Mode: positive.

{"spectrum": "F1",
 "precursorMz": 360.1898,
 "ms2": [[211.1425,364,"C11H19N2O2+"],[213.1231,999,"C10H17N2O3+"],[345.8261,436],[349.7014,291],[351.8146,321]]}
Interpretation: Ion formula probably C19H26N3O4+. (p = 0.55). It comes off at 214 s.
Chance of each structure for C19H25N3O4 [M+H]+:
- Phe-Pro-Pro, NC(Cc1ccccc1)C(=O)N1CCCC1C(=O)N1CCCC1C(=O)O 0.11
- something else 0.89

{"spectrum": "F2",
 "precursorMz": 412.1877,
 "ms2": [[250.1261,999,"C14H20NOS+"],[251.1290,212],[252.1224,104,"C13H18NO4+"],[271.2256,101],[279.1502,45,"C18H19N2O+"]]}
Interpretation: [M+H]+ of C19H29N3O5S; a weak lead is CC(C)CCCCCc1nc(CCC(=O)N=CC(=O)NC(CO)C(=O)O)cs1 or something close to it. Class: Carboxylic acids and derivatives. (p = 0.61). It comes off at 608 s.
Chance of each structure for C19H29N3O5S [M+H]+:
- CC(C)CCCCCc1nc(CCC(=O)N=CC(=O)NC(CO)C(=O)O)cs1 0.40
- something else 0.60

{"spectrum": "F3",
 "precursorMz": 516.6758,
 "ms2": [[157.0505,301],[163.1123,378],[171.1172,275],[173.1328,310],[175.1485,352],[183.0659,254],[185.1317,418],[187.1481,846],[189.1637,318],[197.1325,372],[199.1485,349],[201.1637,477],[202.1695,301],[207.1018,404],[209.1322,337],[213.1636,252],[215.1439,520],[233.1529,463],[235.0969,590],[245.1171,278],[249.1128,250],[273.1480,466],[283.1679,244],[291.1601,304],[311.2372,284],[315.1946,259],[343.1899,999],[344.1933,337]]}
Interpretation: Fragments with one fitting formula: 173.1328 C13H17+, 171.1172 C13H15+, 163.1123 C11H15O+. It comes off at 674 s.

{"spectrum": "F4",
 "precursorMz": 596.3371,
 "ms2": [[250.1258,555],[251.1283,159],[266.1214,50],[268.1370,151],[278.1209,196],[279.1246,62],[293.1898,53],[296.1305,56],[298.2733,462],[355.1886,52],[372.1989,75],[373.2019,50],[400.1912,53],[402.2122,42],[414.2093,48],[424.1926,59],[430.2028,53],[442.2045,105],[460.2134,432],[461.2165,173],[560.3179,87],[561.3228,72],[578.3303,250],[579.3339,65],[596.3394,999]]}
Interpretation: Precursor loses H2O to 578.3303, 2 H2O to 560.3179. It comes off at 809 s.

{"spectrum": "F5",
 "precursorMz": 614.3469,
 "ms2": [[222.0938,150,"C12H16NOS+"],[250.1251,999,"C14H20NOS+"],[251.1297,155],[252.1192,72],[268.1367,81,"C14H22NO2S+"],[278.1201,164,"C15H20NO2S+"],[279.1235,68],[296.1315,79,"C15H22NO3S+"],[354.1887,135],[372.2002,90,"C22H30NO2S+"],[398.2126,65,"C24H32NO2S+"],[408.1964,93],[426.2081,405,"C25H32NO3S+"],[427.2101,77],[444.2190,325,"C25H34NO4S+"],[445.2221,60],[458.1951,121],[459.1975,57],[460.2096,109],[462.2299,217,"C25H36NO5S+"],[544.3251,84],[545.3268,90],[562.3327,85],[580.3382,66],[596.3378,186,"C35H50NO5S+ (loss of H2O)"],[598.3516,133],[599.3589,92],[614.3456,125,"C35H52NO6S+ precursor"]]}
Interpretation: Ion formula probably C35H52NO6S+. (p = 0.60). It comes off at 824 s.
Chance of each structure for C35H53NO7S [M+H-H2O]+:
- Thuggacin B, CC=C(C)C=C(C)C(O)C(C)C(O)C1OC(=O)C(CCCCCC)=Cc2csc(n2)C(C)C(O)CC(O)C=CC=CCC1O 0.24
- Thuggacin A, CC=C(C)C=C(C)C(O)C(C)C(O)C(O)C1CC=CC=CC(O)CC(O)C(C)c2nc(cs2)C=C(CCCCCC)C(=O)O1 0.19
- something else 0.57

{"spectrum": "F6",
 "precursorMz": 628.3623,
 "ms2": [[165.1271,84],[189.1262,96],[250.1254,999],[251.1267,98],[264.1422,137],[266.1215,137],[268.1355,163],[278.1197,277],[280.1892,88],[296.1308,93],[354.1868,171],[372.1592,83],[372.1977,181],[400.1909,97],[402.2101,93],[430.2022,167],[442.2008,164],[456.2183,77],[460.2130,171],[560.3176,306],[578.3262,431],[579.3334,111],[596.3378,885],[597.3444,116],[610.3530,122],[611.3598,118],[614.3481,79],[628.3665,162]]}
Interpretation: Precursor loses H2O to 610.3530, CH4O to 596.3378. It comes off at 844 s.

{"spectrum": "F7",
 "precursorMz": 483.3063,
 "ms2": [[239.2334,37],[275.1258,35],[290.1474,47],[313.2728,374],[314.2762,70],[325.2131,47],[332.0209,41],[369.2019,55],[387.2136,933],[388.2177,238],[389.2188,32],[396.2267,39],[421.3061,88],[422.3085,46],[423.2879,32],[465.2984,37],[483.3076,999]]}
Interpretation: Tentative formulas, best first: C25H43N2O7+ (score 0.17, explains 78%). It comes off at 882 s.

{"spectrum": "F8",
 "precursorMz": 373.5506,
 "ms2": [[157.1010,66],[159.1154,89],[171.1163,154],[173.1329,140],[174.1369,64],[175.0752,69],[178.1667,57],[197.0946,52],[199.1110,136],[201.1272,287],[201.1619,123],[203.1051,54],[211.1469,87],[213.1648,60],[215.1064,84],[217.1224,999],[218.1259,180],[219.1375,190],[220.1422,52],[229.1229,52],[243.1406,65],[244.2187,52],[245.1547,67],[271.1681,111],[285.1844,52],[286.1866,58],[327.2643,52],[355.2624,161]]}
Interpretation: Fragments with one fitting formula: 173.1329 C13H17+, 157.1010 C12H13+. It comes off at 968 s.

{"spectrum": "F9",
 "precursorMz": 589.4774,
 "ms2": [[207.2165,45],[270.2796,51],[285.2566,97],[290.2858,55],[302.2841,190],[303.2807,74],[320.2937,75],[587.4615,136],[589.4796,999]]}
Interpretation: Tentative formulas, best first: C32H65N2O7+ (score 0.23, explains 91%). It comes off at 1188 s.

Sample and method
Source: Sorangium cellulosum
Acquired on: maXis 4G
Sample: method: SPL-MS2; medium: P medium; extract: culture extract; strain: So ceGT47
Dataset: Sorangium cellulosum So ce38 and So ceGT47, various media, auto-MS2 and SPL-MS2
Tags: myxobacteria, Sorangium cellulosum, SPL-MS2
Repository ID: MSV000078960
